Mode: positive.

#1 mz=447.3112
85.0647;21 "C5H9O+"
113.0594;43 "C6H9O2+"
159.0789;16 "C11H11O+"
159.1169;15 "C12H15+"
229.1580;14 "C16H21O+"
229.1958;21 "C17H25+"
251.1792;25
269.1906;100 "C19H25O+ loss of C8H18O4"
270.1946;23
281.2258;43 "C21H29+ loss of C6H14O5"
287.2008;92 "C19H27O2+ loss of C8H16O3"
288.2042;22
299.2366;43 "C21H31O+ loss of C6H12O4"
353.2495;14
360.1369;16
371.2595;42 "C24H35O3+ loss of C3H8O2"
372.2585;14
393.2801;18 "C27H37O2+ loss of 3 H2O"
411.2884;34 "C27H39O3+ loss of 2 H2O"
429.3003;100 "C27H41O4+ loss of H2O"
430.3055;25
447.3121;21 "precursor"
Annotation: Ion C27H43O5+, likely [M+H]+ of C27H42O5; structure open. Class: Steroids and steroid derivatives. Estimated probability 0.78. RT 4.3 min.

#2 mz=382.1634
95.0512;5
95.0836;5
121.0597;17
123.0406;9
123.0804;14
123.1148;6
135.0535;6
137.0947;6 "C9H13O+"
139.0747;7 "C8H11O2+"
140.0698;5 "C7H10NO2+"
153.0600;10
164.0784;7
175.1453;6
179.0710;6 "C10H11O3+"
179.1088;6
195.1033;5 "C14H13N+•"
207.0959;6
209.0770;10
232.0227;5
253.1073;7 "C13H17O5+ loss of C7H8NNa"
320.1623;17 "C19H23NNaO2+ loss of CH2O3"
382.1625;100 "precursor"
Annotation: Ion C20H25NNaO5+, likely [M+Na]+ of C20H25NO5; structure open. Another ion of the same compound would help confirm this. Estimated probability 0.77. RT 4.5 min.

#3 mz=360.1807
93.0689;16 "C7H9+"
96.0442;10 "C5H6NO+"
107.0854;17 "C8H11+"
135.1161;100 "C10H15+"
136.1205;12
149.1320;21 "C11H17+"
159.1166;15 "C12H15+"
166.0500;19 "C8H8NO3+ loss of C12H18O2"
175.1118;11 "C12H15O+ loss of C8H11NO4"
177.1276;8 "C12H17O+ loss of C8H9NO4"
192.0288;16 "C9H6NO4+ loss of C11H20O"
194.0458;18 "C9H8NO4+ loss of C11H18O"
196.0591;9 "C9H10NO4+ loss of C11H16O"
210.0396;95 "C9H8NO5+ loss of C11H18"
211.0428;10
228.0496;22
296.1660;12 "C19H22NO2+ loss of CH2O2 + H2O"
313.1077;8
324.1590;10 "C20H22NO3+ loss of 2 H2O"
326.0764;8
342.1678;16 "C20H24NO4+ loss of H2O"
360.1786;8 "precursor"
Annotation: Ion C20H26NO5+, likely [M+H]+ of C20H25NO5; structure open. Estimated probability 0.82. RT 4.5 min.
Possible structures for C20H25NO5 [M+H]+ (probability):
0.35 CC1C=CC2CCCCC2C1C(=O)C1C(=O)N2CCC3C(=O)OC1C32O
0.08 CC1C=CC2CCCCC2C1C(=O)C1=CC2(O)C(C(=O)O)CCN2C1=O
0.57 not listed

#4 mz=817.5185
100.1115;42 "C6H14N+"
156.1010;6 "C8H14NO2+"
185.1275;4
227.1755;11 "C12H23N2O2+"
228.1742;3
256.1653;100 "C12H22N3O3+"
257.1678;15
308.1968;6 "C16H26N3O3+"
383.2647;27
384.2691;7
407.2625;10
433.2836;4
435.2604;26
436.2608;9
562.3613;48
563.3611;20
591.3502;3
690.4190;35
691.4230;14
692.4224;4
718.4468;3
817.5187;68 "precursor"
Annotation: Tentative composition C41H69N8O9+. Estimated probability 0.66. RT 4.7 min.

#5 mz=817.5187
100.1115;51 "C6H14N+"
101.1149;3
156.1012;7 "C8H14NO2+"
210.1488;4
227.1755;12 "C12H23N2O2+"
228.1746;3
256.1659;100 "C12H22N3O3+"
257.1685;14
308.1968;5 "C16H26N3O3+"
336.1926;5
383.2661;24
384.2690;4
407.2649;12
433.2810;3
435.2611;29
436.2625;8
562.3600;42
563.3625;16
689.4603;3
690.4201;30
691.4230;11
817.5200;50 "precursor"
Annotation: Tentative composition C41H69N8O9+. Estimated probability 0.66. RT 4.7 min.

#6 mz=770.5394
86.0960;33 "C5H12N+"
118.1221;5 "C6H16NO+"
157.1349;5
231.2082;4
255.1702;25 "C13H23N2O3+"
256.1750;3
268.1653;13 "C13H22N3O3+"
286.1759;3
300.2278;5 "C15H30N3O3+"
340.2603;43
341.2618;8
368.2549;100
369.2579;23
385.2830;3
453.3081;56
454.3099;15
522.3300;31 "C26H44N5O6+"
523.3320;11
540.3411;10 "C26H46N5O7+"
541.3398;4 "C29H49O9+"
635.4155;5
752.5271;5 "C38H70N7O8+ loss of H2O"
Annotation: Tentatively CCCCCCCC(=O)NCC(=O)NC(C)C(=O)NC(CC(C)C)C(=O)NC(C)(C)C(=O)NC(CO)C(=O)NC(C(=O)NC(CO)CC(C)C)C(C)CC or a related isomer (C38H71N7O9, [M+H]+). Estimated probability 0.52. RT 5.0 min.
Possible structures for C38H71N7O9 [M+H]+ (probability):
0.23 CCCCCCCC(=O)NCC(=O)NC(C)C(=O)NC(CC(C)C)C(=O)NC(C)(C)C(=O)NC(CO)C(=O)NC(C(=O)NC(CO)CC(C)C)C(C)CC
0.77 not listed

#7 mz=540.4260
102.0914;8 "C5H12NO+"
123.1158;17 "C9H15+"
283.2635;34 "C18H35O2+"
284.2675;5
340.3215;100 "C21H42NO2+"
341.3252;22
366.3376;5 "C23H44NO2+ loss of C8H14O4"
540.4261;26 "precursor"
Annotation: Ion C31H58NO6+, likely [M+H]+ of C31H57NO6; structure open. Estimated probability 0.81. RT 5.3 min.
Possible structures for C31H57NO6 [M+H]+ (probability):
0.23 CCCCCCCCCCCCCCCC(=O)OCCN1C(C)(C)CC(OC(=O)CCC(=O)O)CC1(C)C (in silico)
0.77 not listed

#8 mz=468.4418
102.0906;15 "C5H12NO+"
123.1161;4
311.2949;65 "C20H39O2+ loss of C9H19NO"
312.2980;15
328.3220;17 "C20H42NO2+ loss of C9H16O"
329.3247;3
368.3526;100 "C23H46NO2+ loss of C6H12O"
369.3559;27
370.3606;4
468.4422;60 "precursor"
Annotation: Tentatively CCCCCCCCCCCCCCCCCC(=O)OCCN1C(C)(C)CC(O)CC1(C)C or a related isomer (C29H57NO3, [M+H]+). Class: Fatty Acyls. Estimated probability 0.63. RT 5.5 min.
Possible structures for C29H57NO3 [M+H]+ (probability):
0.63 CCCCCCCCCCCCCCCCCC(=O)OCCN1C(C)(C)CC(O)CC1(C)C
0.37 not listed

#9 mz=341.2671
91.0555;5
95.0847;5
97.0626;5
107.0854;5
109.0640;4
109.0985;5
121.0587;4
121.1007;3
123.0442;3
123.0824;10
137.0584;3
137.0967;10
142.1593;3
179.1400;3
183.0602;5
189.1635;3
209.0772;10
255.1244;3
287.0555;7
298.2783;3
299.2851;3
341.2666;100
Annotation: Tentative composition C20H37O4+. A better scan would help confirm this. RT 5.6 min.

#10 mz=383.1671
95.0847;67 "C7H11+"
99.0456;39
111.0811;30 "C7H11O+"
121.0624;33 "C6H10NaO+"
121.1017;44 "C9H13+"
123.0416;100
123.1172;38 "C9H15+"
135.0782;33 "C7H12NaO+"
137.0936;37 "C7H14NaO+"
153.0496;44
164.0793;30
179.0672;40 "C8H12NaO3+"
179.1067;29 "C11H15O2+"
181.0839;46
183.0613;31 "C7H12NaO4+"
193.0836;45 "C9H14NaO3+ loss of C8H14O5"
193.1187;32 "C10H18NaO2+ loss of C7H10O6"
209.0805;51
223.0927;57 "C10H16NaO4+ loss of C7H12O4"
255.1220;93 "C13H19O5+ loss of C4H9NaO3"
277.1396;31 "C14H22NaO4+ loss of C3H6O4"
381.1912;54
Annotation: Tentative composition C17H28NaO8+. A better scan would help confirm this. Estimated probability 0.65. RT 5.6 min.

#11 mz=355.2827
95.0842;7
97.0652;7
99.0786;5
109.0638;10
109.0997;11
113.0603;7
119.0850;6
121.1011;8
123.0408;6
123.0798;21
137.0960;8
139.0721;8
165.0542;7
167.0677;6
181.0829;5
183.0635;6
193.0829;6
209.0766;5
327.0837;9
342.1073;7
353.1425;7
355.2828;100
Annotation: Tentative composition C21H39O4+. A better scan would help confirm this. RT 5.9 min.

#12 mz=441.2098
95.0853;16 "C7H11+"
109.0643;16 "C7H9O+"
109.1017;24 "C8H13+"
123.0417;100
123.0800;42
123.1167;15 "C9H15+"
137.0587;30
151.1470;19 "C11H19+"
179.0652;23
179.1034;22 "C9H16NaO2+"
181.0849;29
193.0816;15 "C9H14NaO3+"
197.0759;41
209.0759;36
223.0935;16 "C10H16NaO4+"
235.1328;24 "C14H19O3+"
237.1103;37
251.0867;19 "C11H16NaO5+ loss of C9H18O4"
253.1023;15 "C11H18NaO5+ loss of C9H16O4"
255.1204;40
267.1176;25
439.2304;16
Annotation: Tentative composition C20H34NaO9+. A better scan would help confirm this. Estimated probability 0.79. RT 6.1 min.

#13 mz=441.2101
121.0644;32 "C8H9O+"
123.0402;100
123.0785;54
137.0581;49
137.0961;27 "C9H13O+"
137.1312;32 "C10H17+"
139.0742;28 "C8H11O2+"
151.1469;37 "C11H19+"
179.0666;58 "C8H12NaO3+"
181.0838;73
195.0995;28 "C9H16NaO3+"
197.0763;34
197.1106;26
209.0772;53
223.0939;30 "C10H16NaO4+"
233.1182;28 "C14H17O3+"
237.1076;60
251.1240;44 "C12H20NaO4+ loss of C8H14O5"
255.1208;39
267.1208;33
311.1433;32
381.1964;25
Annotation: Tentative composition C20H34NaO9+. A better scan would help confirm this. Estimated probability 0.68. RT 6.1 min.

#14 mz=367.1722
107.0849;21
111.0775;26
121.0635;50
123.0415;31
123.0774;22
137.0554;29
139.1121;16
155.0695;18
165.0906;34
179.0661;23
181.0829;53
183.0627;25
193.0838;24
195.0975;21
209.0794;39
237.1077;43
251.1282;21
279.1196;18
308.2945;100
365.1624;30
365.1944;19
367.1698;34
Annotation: Tentative composition C19H27O7+. A better scan would help confirm this. Some main peaks are unassigned, so the spectrum may be mixed. RT 6.2 min.

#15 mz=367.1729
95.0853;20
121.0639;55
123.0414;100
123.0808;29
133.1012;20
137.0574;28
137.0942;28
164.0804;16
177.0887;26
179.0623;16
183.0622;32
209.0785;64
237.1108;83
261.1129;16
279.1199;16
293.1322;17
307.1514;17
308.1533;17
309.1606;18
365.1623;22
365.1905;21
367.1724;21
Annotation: Tentative composition C19H27O7+. A better scan would help confirm this. Some main peaks are unassigned, so the spectrum may be mixed. RT 6.2 min.

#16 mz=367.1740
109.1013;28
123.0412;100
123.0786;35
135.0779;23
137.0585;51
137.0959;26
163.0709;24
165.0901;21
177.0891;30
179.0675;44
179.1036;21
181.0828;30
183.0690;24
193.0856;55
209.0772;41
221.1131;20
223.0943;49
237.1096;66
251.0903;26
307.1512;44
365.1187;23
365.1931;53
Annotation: Tentative composition C19H27O7+. Some main peaks are unassigned, so the spectrum may be mixed. RT 6.2 min.

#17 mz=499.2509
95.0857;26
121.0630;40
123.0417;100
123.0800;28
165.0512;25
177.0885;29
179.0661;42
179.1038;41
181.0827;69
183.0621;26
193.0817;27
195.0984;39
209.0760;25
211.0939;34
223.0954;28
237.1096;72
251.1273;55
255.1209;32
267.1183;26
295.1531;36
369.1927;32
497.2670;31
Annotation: By mass alone: 95.0857 C7H11+. Tentative formulas, best first: C23H40NaO10+ 0.09. RT 6.2 min.

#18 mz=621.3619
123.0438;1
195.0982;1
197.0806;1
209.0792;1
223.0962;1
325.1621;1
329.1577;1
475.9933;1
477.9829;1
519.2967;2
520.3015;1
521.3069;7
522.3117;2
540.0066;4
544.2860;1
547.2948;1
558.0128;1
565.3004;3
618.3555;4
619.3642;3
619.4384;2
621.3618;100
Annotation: Neutral losses: C4H8 to 565.3004. RT 6.3 min.

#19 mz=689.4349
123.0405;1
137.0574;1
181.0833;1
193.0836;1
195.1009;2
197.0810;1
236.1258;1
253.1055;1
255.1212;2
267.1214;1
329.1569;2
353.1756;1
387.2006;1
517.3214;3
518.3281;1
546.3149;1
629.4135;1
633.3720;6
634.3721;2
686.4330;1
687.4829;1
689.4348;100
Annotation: Neutral losses: C4H8 to 633.3720, C2H4O2 to 629.4135. RT 6.3 min.

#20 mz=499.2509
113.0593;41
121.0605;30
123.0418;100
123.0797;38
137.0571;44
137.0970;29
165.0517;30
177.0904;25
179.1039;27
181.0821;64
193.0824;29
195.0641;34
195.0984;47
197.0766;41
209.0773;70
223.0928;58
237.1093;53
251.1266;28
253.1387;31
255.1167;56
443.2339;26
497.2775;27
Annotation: By mass alone: 137.0970 C9H13O+. RT 6.4 min.

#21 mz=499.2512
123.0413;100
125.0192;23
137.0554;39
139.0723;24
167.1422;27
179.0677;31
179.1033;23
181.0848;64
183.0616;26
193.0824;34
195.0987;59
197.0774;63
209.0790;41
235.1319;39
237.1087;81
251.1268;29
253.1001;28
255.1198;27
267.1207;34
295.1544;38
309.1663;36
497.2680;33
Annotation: Unknown. RT 6.6 min.

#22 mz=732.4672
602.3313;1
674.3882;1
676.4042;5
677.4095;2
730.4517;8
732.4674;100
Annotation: Neutral losses: C4H8 to 676.4042. Tentative formulas, best first: C41H66NO10+ 0.17. RT 6.6 min.

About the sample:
Source: Malassezia restricta
MS platform: impact HD
Preparation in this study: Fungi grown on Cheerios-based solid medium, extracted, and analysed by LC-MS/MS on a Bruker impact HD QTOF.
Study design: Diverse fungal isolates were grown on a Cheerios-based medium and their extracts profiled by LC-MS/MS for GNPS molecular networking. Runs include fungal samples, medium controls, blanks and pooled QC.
Material: fungal culture extract
Medium: Cheerios-based medium
Study: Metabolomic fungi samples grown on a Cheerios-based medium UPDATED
